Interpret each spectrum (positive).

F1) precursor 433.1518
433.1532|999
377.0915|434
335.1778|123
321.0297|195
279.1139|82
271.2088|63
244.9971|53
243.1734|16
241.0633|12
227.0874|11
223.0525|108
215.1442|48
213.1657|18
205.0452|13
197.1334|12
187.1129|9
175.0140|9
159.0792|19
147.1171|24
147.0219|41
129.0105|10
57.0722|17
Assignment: Mass differences fit C4H8 to 377.0915, H3PO4 to 335.1778. Small ions: 147.1171 C11H15+. Tentative formulas, best first: C21H26N2O6P+ (88% of fragment height). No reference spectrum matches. RT = 2.2 min

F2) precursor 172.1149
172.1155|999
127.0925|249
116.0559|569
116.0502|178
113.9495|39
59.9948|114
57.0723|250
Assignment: Tentative composition C9H18NS+. The call may need more than this one scan. Some main peaks are unassigned, so the spectrum may be mixed. RT = 3.0 min

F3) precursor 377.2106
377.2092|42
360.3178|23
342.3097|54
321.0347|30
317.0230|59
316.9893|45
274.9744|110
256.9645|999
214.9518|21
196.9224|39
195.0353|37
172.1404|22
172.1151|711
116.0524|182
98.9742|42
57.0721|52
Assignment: Tentative composition C18H37N2S3+. Some main peaks are unassigned, so the spectrum may be mixed. RT = 3.0 min

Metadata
Organism: Homo sapiens
Sample: method: positive mode QTOF; clinical group: bipolar disorder (type I); material: fasted plasma
Title: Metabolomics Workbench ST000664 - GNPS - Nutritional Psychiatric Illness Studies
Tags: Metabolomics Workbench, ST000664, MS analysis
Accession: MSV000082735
